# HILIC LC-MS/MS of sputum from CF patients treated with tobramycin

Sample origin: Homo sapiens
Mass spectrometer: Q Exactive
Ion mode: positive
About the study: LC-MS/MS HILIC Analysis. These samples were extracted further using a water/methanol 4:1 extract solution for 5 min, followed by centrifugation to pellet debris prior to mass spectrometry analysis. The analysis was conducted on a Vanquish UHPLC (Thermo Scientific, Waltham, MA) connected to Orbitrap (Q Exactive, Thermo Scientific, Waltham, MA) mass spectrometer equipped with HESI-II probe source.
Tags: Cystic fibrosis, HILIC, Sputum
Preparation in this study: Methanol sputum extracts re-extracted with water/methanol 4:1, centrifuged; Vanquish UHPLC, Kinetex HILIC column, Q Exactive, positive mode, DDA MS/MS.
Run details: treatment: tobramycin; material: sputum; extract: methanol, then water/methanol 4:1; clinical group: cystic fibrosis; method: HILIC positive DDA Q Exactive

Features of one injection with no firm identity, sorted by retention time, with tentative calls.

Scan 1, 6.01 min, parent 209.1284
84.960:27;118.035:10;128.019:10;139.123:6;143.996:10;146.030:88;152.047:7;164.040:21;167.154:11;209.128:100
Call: Low-mass fragments fit 139.123 C8H15N2+. Formula: undetermined. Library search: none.

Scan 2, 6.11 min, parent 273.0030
78.901:3;98.059:3;122.027:100 <C3H8NO2S+>;151.983:51 <C3H6NO2S2+>;158.875:5;159.088:4;159.102:4;273.003:21 <C6H13N2O4S3+ precursor>
Call: C6H13N2O4S3+; most likely C6H12N2O4S3 as [M+H]+. No structure assigned. Class: Carboxylic acids and derivatives. A better scan would help confirm this.
Structure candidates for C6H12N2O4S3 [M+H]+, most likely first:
- Bis(2-amino-2-carboxyethyl)trisulfide, NC(CSSSCC(N)C(=O)O)C(=O)O: 39%
- NC(CSSC(S)C(N)C(=O)O)C(=O)O: 3%
- NC(CSSCC(N)(S)C(=O)O)C(=O)O: 3%
- not listed: 55%

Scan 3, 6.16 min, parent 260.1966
84.081:100 <C5H10N+>;101.107:5 <C5H13N2+>;129.102:24 <C6H13N2O+>;147.112:18 <C6H15N2O2+>;154.942:9;172.952:39;190.963:15;195.968:8;243.170:8 <C12H23N2O3+ loss of NH3>;260.196:31 <C12H26N3O3+ precursor>
Call: Tentatively H-Lys-Leu-OH, CC(C)CC(NC(=O)C(N)CCCCN)C(=O)O or a related isomer (C12H25N3O3, [M+H]+).
Structure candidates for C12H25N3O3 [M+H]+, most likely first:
- H-Lys-Leu-OH, CC(C)CC(NC(=O)C(N)CCCCN)C(=O)O: 55%
- Lysyl-Isoleucine, CCC(C)C(NC(=O)C(N)CCCCN)C(=O)O: 4%
- not listed: 41%

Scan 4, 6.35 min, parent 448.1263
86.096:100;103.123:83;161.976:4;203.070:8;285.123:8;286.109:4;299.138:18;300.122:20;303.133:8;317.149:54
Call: Low-mass fragments fit 103.123 C5H15N2+, 86.096 C5H12N+. Often a marker: 86.096 (leucine or isoleucine immonium); isomers are possible. Candidate ion formulas, none certain: C20H23N3O7P+, score 0.12. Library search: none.

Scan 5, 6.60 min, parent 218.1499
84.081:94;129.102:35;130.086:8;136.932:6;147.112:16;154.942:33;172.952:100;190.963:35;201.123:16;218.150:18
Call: Ion formula C9H20N3O3+; adduct and structure open.

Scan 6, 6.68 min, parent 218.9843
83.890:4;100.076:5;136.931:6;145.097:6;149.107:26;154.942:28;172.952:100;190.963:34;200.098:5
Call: Reads as inorganic or metal-containing ion.

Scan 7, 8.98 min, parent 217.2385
84.081:13 <C5H10N+>;112.112:100 <C7H14N+>;113.115:4;126.128:37;129.139:86 <C7H17N2+ loss of C4H12N2>;130.142:4;143.154:27 <C8H19N2+ loss of C3H10N2>;146.165:17 <C7H20N3+ loss of C4H9N>;200.211:4;217.239:59 <C11H29N4+ precursor>
Call: [M+H]+ of C11H28N4; best candidate, uncertain: 1,4-Butanediamine, N-(4-aminobutyl)-N'-(3-aminopropyl)-, NCCCCNCCCCNCCCN. Class: Organonitrogen compounds.
Structure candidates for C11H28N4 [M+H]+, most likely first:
- 1,4-Butanediamine, N-(4-aminobutyl)-N'-(3-aminopropyl)-, NCCCCNCCCCNCCCN: 67%
- not listed: 33%

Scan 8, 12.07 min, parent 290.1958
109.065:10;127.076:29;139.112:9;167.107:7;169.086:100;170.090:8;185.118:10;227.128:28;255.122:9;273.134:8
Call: Best ion formula, uncertain: C14H28NO5+. Some main peaks are unassigned, so the spectrum may be mixed.

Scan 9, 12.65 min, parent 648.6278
89.060:3;91.054:2;102.988:2;164.041:3;252.268:11 <C17H34N+>;253.273:3;264.268:100 <C18H34N+>;265.271:20;282.276:3;630.619:4 <C42H80NO2+ loss of H2O>
Call: Tentatively the lipid Cer 42:2;O2 (C42H81NO3, [M+H]+).
